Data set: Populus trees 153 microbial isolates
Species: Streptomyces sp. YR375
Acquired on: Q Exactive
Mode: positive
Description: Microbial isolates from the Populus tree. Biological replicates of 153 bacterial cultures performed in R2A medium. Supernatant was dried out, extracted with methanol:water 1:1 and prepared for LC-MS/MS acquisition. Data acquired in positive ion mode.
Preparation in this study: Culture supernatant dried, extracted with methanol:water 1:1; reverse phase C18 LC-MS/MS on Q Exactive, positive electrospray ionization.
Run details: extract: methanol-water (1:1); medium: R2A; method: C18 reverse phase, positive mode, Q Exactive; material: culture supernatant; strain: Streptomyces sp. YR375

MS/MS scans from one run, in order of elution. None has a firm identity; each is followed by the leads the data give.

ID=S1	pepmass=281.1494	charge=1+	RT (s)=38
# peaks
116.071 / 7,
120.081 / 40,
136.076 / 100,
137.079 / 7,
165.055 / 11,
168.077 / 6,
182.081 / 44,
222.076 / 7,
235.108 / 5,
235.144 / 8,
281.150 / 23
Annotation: C14H21N2O4+; most likely C14H20N2O4 as [M+H]+. No structure assigned. Class: Carboxylic acids and derivatives.
Candidates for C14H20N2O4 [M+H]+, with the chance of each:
- 13% Val-Tyr, CC(C)C(N)C(=O)NC(Cc1ccc(O)cc1)C(=O)O
- 9% 2-(5-aminopentanoylamino)-3-(4-hydroxyphenyl)propanoic acid, NCCCCC(=O)NC(Cc1ccc(O)cc1)C(=O)O
- 6% Tyrosyl-Valine, CC(C)C(NC(=O)C(N)Cc1ccc(O)cc1)C(=O)O
- 72% something else
Assigned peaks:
- 281.150 = precursor
- 235.144 = C13H19N2O2+
- 235.108 = C12H15N2O3+
- 222.076 = C11H12NO4+
- 182.081 = C9H12NO3+
- 165.055 = C9H9O3+
- 136.076 = C8H10NO+
- 120.081 = C8H10N+
- 116.071 = C5H10NO2+

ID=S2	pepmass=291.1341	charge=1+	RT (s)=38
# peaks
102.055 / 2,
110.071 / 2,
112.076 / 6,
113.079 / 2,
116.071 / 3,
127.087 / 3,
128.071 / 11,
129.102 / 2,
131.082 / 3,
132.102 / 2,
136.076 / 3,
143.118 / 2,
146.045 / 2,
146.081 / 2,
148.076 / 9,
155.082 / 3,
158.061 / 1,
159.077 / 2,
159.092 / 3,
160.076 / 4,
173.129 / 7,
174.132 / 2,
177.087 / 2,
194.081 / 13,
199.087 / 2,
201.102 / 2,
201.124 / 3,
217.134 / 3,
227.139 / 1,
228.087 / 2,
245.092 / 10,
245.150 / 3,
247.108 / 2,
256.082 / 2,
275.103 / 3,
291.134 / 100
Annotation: C15H19N2O4+; most likely C15H18N2O4 as [M+H]+. No structure assigned. A better scan would help confirm this.
Candidates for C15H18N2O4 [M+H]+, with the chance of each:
- 31% 2-(butanoylamino)-3-(5-hydroxy-1H-indol-3-yl)propanoic acid, CCCC(=O)NC(Cc1c[nH]c2ccc(O)cc12)C(=O)O
- 69% something else
Assigned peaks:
- 291.134 = precursor
- 275.103 = C14H15N2O4+
- 247.108 = C13H15N2O3+
- 245.092 = C13H13N2O3+
- 217.134 = C13H17N2O+
- 201.102 = C12H13N2O+
- 199.087 = C12H11N2O+
- 194.081 = C10H12NO3+
- 177.087 = C6H13N2O4+
- 160.076 = C10H10NO+
- 159.092 = C10H11N2+
- 159.077 = C6H11N2O3+
- 158.061 = C10H8NO+
- 155.082 = C7H11N2O2+
- 148.076 = C9H10NO+
- 146.081 = C6H12NO3+
- 146.045 = C5H8NO4+
- 143.118 = C7H15N2O+
- 136.076 = C8H10NO+
- 132.102 = C6H14NO2+
- 131.082 = C5H11N2O2+
- 129.102 = C6H13N2O+
- 128.071 = C6H10NO2+
- 127.087 = C6H11N2O+
- 116.071 = C5H10NO2+
- 112.076 = C6H10NO+
- 102.055 = C4H8NO2+

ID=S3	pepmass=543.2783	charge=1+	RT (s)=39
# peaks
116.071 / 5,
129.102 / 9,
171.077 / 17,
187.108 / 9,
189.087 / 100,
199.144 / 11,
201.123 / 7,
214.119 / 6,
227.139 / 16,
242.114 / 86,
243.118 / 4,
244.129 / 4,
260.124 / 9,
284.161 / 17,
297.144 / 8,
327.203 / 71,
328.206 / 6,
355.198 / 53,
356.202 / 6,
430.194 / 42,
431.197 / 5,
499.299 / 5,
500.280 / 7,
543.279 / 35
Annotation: Best ion formula, uncertain: C23H39N6O9+. The call may need more than this one scan.
Assigned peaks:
- 543.279 = precursor
- 430.194 = C17H28N5O8+
- 297.144 = C14H21N2O5+
- 284.161 = C13H22N3O4+
- 260.124 = C10H18N3O5+
- 244.129 = C10H18N3O4+
- 242.114 = C10H16N3O4+
- 227.139 = C11H19N2O3+
- 214.119 = C9H16N3O3+
- 201.123 = C9H17N2O3+
- 199.144 = C10H19N2O2+
- 189.087 = C7H13N2O4+
- 187.108 = C8H15N2O3+
- 171.077 = C7H11N2O3+
- 129.102 = C6H13N2O+
- 116.071 = C5H10NO2+

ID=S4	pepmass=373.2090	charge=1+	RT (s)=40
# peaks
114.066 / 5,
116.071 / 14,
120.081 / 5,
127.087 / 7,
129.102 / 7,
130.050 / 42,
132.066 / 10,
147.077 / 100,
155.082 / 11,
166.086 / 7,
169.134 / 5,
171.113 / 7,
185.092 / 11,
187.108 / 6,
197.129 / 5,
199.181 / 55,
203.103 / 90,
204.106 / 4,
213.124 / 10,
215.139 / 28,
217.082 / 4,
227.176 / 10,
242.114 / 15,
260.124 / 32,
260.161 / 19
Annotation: Best ion formula, uncertain: C16H29N4O6+.
Assigned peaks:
- 260.161 = C11H22N3O4+
- 260.124 = C10H18N3O5+
- 242.114 = C10H16N3O4+
- 227.176 = C12H23N2O2+
- 217.082 = C8H13N2O5+
- 215.139 = C10H19N2O3+
- 213.124 = C10H17N2O3+
- 203.103 = C8H15N2O4+
- 199.181 = C11H23N2O+
- 197.129 = C10H17N2O2+
- 187.108 = C8H15N2O3+
- 185.092 = C8H13N2O3+
- 171.113 = C8H15N2O2+
- 169.134 = C9H17N2O+
- 166.086 = C9H12NO2+
- 155.082 = C7H11N2O2+
- 147.077 = C5H11N2O3+
- 132.066 = C5H10NO3+
- 130.050 = C5H8NO3+
- 129.102 = C6H13N2O+
- 127.087 = C6H11N2O+
- 120.081 = C8H10N+
- 116.071 = C5H10NO2+
- 114.066 = C4H8N3O+

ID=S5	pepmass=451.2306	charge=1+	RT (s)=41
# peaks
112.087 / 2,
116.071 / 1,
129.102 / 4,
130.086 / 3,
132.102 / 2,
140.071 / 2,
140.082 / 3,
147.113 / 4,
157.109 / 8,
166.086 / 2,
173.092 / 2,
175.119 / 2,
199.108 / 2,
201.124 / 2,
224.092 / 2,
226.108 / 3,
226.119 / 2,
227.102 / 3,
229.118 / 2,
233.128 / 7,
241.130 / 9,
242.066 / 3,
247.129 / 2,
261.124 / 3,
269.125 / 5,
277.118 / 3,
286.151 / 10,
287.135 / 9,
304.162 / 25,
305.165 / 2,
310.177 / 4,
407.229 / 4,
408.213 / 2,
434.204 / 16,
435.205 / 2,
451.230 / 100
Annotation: [M+H]+ of C20H30N6O6; a weak lead is Arg-Glu-Phe, NC(N)=NCCCC(N)C(=O)NC(CCC(=O)O)C(=O)NC(Cc1ccccc1)C(=O)O or something close to it.
Candidates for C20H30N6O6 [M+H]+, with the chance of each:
- 22% Arg-Glu-Phe, NC(N)=NCCCC(N)C(=O)NC(CCC(=O)O)C(=O)NC(Cc1ccccc1)C(=O)O
- 78% something else
Assigned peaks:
- 451.230 = precursor
- 434.204 = C20H28N5O6+
- 310.177 = C15H24N3O4+
- 304.162 = C11H22N5O5+
- 287.135 = C11H19N4O5+
- 286.151 = C11H20N5O4+
- 277.118 = C14H17N2O4+
- 269.125 = C11H17N4O4+
- 261.124 = C14H17N2O3+
- 247.129 = C10H19N2O5+
- 242.066 = C10H12NO6+
- 241.130 = C10H17N4O3+
- 233.128 = C13H17N2O2+
- 229.118 = C10H17N2O4+
- 227.102 = C10H15N2O4+
- 226.119 = C10H16N3O3+
- 226.108 = C11H16NO4+
- 201.124 = C9H17N2O3+
- 199.108 = C9H15N2O3+
- 175.119 = C6H15N4O2+
- 173.092 = C7H13N2O3+
- 166.086 = C9H12NO2+
- 157.109 = C6H13N4O+
- 147.113 = C6H15N2O2+
- 140.082 = C6H10N3O+
- 140.071 = C7H10NO2+
- 132.102 = C6H14NO2+
- 130.086 = C6H12NO2+
- 129.102 = C6H13N2O+
- 116.071 = C5H10NO2+
- 112.087 = C5H10N3+

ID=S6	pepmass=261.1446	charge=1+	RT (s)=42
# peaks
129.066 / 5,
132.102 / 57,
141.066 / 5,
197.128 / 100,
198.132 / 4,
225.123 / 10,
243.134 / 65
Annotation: [M+H]+ of C11H20N2O5; a weak lead is Glu-Leu, CC(C)CC(NC(=O)C(N)CCC(=O)O)C(=O)O or something close to it. Class: Carboxylic acids and derivatives.
Candidates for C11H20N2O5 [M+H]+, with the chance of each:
- 34% Glu-Leu, CC(C)CC(NC(=O)C(N)CCC(=O)O)C(=O)O
- 5% glutamylisoleucine, CCC(C)C(NC(=O)C(N)CCC(=O)O)C(=O)O
- 61% something else
Assigned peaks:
- 243.134 = C11H19N2O4+
- 225.123 = C11H17N2O3+
- 197.128 = C10H17N2O2+
- 141.066 = C6H9N2O2+
- 132.102 = C6H14NO2+
- 129.066 = C5H9N2O2+

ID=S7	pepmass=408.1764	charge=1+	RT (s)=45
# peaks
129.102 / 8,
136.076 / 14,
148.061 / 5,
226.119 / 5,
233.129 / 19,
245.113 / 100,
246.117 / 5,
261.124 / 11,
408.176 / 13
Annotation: [M+H]+ of C19H25N3O7; a weak lead is Tyr-Pro-Glu, NC(Cc1ccc(O)cc1)C(=O)N1CCCC1C(=O)NC(CCC(=O)O)C(=O)O or something close to it.
Candidates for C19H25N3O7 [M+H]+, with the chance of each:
- 34% Tyr-Pro-Glu, NC(Cc1ccc(O)cc1)C(=O)N1CCCC1C(=O)NC(CCC(=O)O)C(=O)O
- 66% something else
Assigned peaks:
- 408.176 = precursor
- 261.124 = C14H17N2O3+
- 245.113 = C10H17N2O5+
- 233.129 = C13H17N2O2+
- 226.119 = C10H16N3O3+
- 148.061 = C5H10NO4+
- 136.076 = C8H10NO+
- 129.102 = C6H13N2O+

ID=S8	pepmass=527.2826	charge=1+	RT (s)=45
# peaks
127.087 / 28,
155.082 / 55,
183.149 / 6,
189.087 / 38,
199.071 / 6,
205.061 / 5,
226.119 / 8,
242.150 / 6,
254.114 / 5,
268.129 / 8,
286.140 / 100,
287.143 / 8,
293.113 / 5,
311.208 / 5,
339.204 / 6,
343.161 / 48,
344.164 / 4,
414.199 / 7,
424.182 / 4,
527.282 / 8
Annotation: C23H39N6O8+; most likely C23H38N6O8 as [M+H]+. No structure assigned. Class: Polypeptides.
Assigned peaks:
- 527.282 = precursor
- 424.182 = C18H26N5O7+
- 414.199 = C17H28N5O7+
- 343.161 = C14H23N4O6+
- 339.204 = C16H27N4O4+
- 293.113 = C14H17N2O5+
- 286.140 = C12H20N3O5+
- 268.129 = C12H18N3O4+
- 254.114 = C11H16N3O4+
- 242.150 = C11H20N3O3+
- 226.119 = C10H16N3O3+
- 205.061 = C10H9N2O3+
- 199.071 = C8H11N2O4+
- 189.087 = C7H13N2O4+
- 183.149 = C10H19N2O+
- 155.082 = C7H11N2O2+
- 127.087 = C6H11N2O+

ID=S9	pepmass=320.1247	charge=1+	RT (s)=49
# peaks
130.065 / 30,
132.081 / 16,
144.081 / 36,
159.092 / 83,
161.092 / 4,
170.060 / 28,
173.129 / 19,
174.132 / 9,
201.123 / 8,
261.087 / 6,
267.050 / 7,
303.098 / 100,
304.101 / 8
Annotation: [M+H]+ of C15H17N3O5; a weak lead is Tryptophyl-Aspartate, NC(Cc1c[nH]c2ccccc12)C(=O)NC(CC(=O)O)C(=O)O or something close to it. Class: Carboxylic acids and derivatives.
Candidates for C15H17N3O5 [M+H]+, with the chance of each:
- 68% Tryptophyl-Aspartate, NC(Cc1c[nH]c2ccccc12)C(=O)NC(CC(=O)O)C(=O)O
- 32% something else
Assigned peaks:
- 303.098 = C15H15N2O5+
- 261.087 = C13H13N2O4+
- 170.060 = C11H8NO+
- 161.092 = C6H13N2O3+
- 159.092 = C10H11N2+
- 144.081 = C10H10N+
- 132.081 = C9H10N+
- 130.065 = C9H8N+

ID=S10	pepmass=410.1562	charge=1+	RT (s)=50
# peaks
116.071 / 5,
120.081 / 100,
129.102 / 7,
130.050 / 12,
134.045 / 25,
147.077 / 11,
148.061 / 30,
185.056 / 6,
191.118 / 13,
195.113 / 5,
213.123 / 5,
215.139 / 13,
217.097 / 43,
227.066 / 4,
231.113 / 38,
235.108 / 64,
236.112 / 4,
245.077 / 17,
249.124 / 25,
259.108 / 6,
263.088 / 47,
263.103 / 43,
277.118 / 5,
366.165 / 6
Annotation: [M+H]+ of C18H23N3O8; a weak lead is Phe-Asp-Glu, NC(Cc1ccccc1)C(=O)NC(CC(=O)O)C(=O)NC(CCC(=O)O)C(=O)O or something close to it. Class: Polypeptides.
Candidates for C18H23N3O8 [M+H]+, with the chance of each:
- 70% Phe-Asp-Glu, NC(Cc1ccccc1)C(=O)NC(CC(=O)O)C(=O)NC(CCC(=O)O)C(=O)O
- 30% something else
Assigned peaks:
- 366.165 = C17H24N3O6+
- 277.118 = C14H17N2O4+
- 263.103 = C13H15N2O4+
- 263.088 = C9H15N2O7+
- 259.108 = C14H15N2O3+
- 249.124 = C13H17N2O3+
- 245.077 = C9H13N2O6+
- 235.108 = C12H15N2O3+
- 231.113 = C13H15N2O2+
- 227.066 = C9H11N2O5+
- 217.097 = C12H13N2O2+
- 215.139 = C10H19N2O3+
- 213.123 = C10H17N2O3+
- 195.113 = C10H15N2O2+
- 191.118 = C11H15N2O+
- 185.056 = C7H9N2O4+
- 148.061 = C5H10NO4+
- 147.077 = C5H11N2O3+
- 134.045 = C4H8NO4+
- 130.050 = C5H8NO3+
- 129.102 = C6H13N2O+
- 120.081 = C8H10N+
- 116.071 = C5H10NO2+

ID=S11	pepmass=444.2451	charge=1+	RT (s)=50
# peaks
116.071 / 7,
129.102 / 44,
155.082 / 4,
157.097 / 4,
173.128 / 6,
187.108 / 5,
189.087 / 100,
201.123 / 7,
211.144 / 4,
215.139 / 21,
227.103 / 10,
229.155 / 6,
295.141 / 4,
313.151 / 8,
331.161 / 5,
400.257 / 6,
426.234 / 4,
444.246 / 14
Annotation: Best ion formula, uncertain: C19H34N5O7+. A better scan would help confirm this.
Assigned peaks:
- 444.246 = precursor
- 426.234 = C19H32N5O6+
- 400.257 = C18H34N5O5+
- 331.161 = C13H23N4O6+
- 313.151 = C13H21N4O5+
- 295.141 = C13H19N4O4+
- 229.155 = C11H21N2O3+
- 227.103 = C10H15N2O4+
- 215.139 = C10H19N2O3+
- 211.144 = C11H19N2O2+
- 201.123 = C9H17N2O3+
- 189.087 = C7H13N2O4+
- 187.108 = C8H15N2O3+
- 173.128 = C8H17N2O2+
- 157.097 = C7H13N2O2+
- 155.082 = C7H11N2O2+
- 129.102 = C6H13N2O+
- 116.071 = C5H10NO2+

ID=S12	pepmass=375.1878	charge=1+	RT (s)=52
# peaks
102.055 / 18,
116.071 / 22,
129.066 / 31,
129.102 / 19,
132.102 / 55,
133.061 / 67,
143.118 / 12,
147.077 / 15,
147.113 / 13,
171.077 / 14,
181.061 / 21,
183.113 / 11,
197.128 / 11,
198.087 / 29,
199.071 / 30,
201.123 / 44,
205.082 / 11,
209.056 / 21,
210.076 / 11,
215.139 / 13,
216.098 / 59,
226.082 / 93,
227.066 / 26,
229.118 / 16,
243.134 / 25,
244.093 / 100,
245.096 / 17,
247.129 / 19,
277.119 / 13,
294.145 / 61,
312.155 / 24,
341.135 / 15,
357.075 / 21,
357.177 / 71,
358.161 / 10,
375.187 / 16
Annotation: [M+H]+ of C15H26N4O7; a weak lead is Glu-Asn-Ile, CCC(C)C(NC(=O)C(CC(N)=O)NC(=O)C(N)CCC(=O)O)C(=O)O or something close to it.
Assigned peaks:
- 375.187 = precursor
- 358.161 = C15H24N3O7+
- 357.177 = C15H25N4O6+
- 312.155 = C14H22N3O5+
- 294.145 = C14H20N3O4+
- 277.119 = C14H17N2O4+
- 247.129 = C10H19N2O5+
- 244.093 = C9H14N3O5+
- 243.134 = C11H19N2O4+
- 229.118 = C10H17N2O4+
- 227.066 = C9H11N2O5+
- 226.082 = C9H12N3O4+
- 216.098 = C8H14N3O4+
- 215.139 = C10H19N2O3+
- 210.076 = C10H12NO4+
- 205.082 = C7H13N2O5+
- 201.123 = C9H17N2O3+
- 199.071 = C8H11N2O4+
- 198.087 = C8H12N3O3+
- 197.128 = C10H17N2O2+
- 183.113 = C9H15N2O2+
- 181.061 = C8H9N2O3+
- 171.077 = C7H11N2O3+
- 147.113 = C6H15N2O2+
- 147.077 = C5H11N2O3+
- 143.118 = C7H15N2O+
- 133.061 = C4H9N2O3+
- 132.102 = C6H14NO2+
- 129.102 = C6H13N2O+
- 129.066 = C5H9N2O2+
- 116.071 = C5H10NO2+
- 102.055 = C4H8NO2+

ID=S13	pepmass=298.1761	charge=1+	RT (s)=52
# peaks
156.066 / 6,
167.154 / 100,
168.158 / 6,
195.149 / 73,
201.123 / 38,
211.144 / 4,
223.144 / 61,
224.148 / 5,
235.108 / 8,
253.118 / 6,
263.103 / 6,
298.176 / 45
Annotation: Best ion formula, uncertain: C14H24N3O4+.
Assigned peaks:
- 298.176 = precursor
- 253.118 = C12H17N2O4+
- 235.108 = C12H15N2O3+
- 223.144 = C12H19N2O2+
- 211.144 = C11H19N2O2+
- 201.123 = C9H17N2O3+
- 195.149 = C11H19N2O+
- 167.154 = C10H19N2+
- 156.066 = C7H10NO3+

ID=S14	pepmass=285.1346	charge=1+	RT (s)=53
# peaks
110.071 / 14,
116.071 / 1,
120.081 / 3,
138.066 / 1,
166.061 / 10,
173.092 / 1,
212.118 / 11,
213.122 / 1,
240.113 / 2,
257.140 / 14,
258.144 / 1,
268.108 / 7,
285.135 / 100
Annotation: [M+H]+ of C15H16N4O2; a weak lead is CYCLO(-HIS-PHE), O=C1NC(Cc2cnc[nH]2)C(=O)NC1Cc1ccccc1 or something close to it. Class: Carboxylic acids and derivatives.
Candidates, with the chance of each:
- 65% CYCLO(-HIS-PHE), O=C1NC(Cc2cnc[nH]2)C(=O)NC1Cc1ccccc1 as [M+H]+
- 7% Phe-his, NC(Cc1ccccc1)C(=O)NC(Cc1cnc[nH]1)C(=O)O as [M+H-H2O]+
- 28% something else
Assigned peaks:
- 285.135 = precursor
- 268.108 = C15H14N3O2+
- 257.140 = C14H17N4O+
- 240.113 = C14H14N3O+
- 212.118 = C13H14N3+
- 166.061 = C7H8N3O2+
- 138.066 = C6H8N3O+
- 120.081 = C8H10N+
- 116.071 = C5H10NO2+
- 110.071 = C5H8N3+

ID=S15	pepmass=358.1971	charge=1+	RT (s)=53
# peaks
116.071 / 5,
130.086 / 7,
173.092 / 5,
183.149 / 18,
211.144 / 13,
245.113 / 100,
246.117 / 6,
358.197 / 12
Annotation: [M+H]+ of C16H27N3O6; a weak lead is Ile-Pro-Glu, CCC(C)C(N)C(=O)N1CCCC1C(=O)NC(CCC(=O)O)C(=O)O or something close to it.
Candidates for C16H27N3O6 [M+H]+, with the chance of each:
- 15% Ile-Pro-Glu, CCC(C)C(N)C(=O)N1CCCC1C(=O)NC(CCC(=O)O)C(=O)O
- 10% Leu-Pro-Glu, CC(C)CC(N)C(=O)N1CCCC1C(=O)NC(CCC(=O)O)C(=O)O
- 75% something else
Assigned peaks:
- 358.197 = precursor
- 245.113 = C10H17N2O5+
- 211.144 = C11H19N2O2+
- 183.149 = C10H19N2O+
- 173.092 = C7H13N2O3+
- 130.086 = C6H12NO2+
- 116.071 = C5H10NO2+

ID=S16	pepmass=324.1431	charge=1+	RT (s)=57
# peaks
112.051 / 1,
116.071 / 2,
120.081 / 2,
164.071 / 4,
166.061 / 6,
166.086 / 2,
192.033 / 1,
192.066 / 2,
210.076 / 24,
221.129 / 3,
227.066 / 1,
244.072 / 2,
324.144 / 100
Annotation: Small ions: 120.081 C8H10N+, 116.071 C5H10NO2+, 112.051 C4H6N3O+. Candidate ion formulas, none certain: C16H22NO6+ (score 0.09, explains 49%).
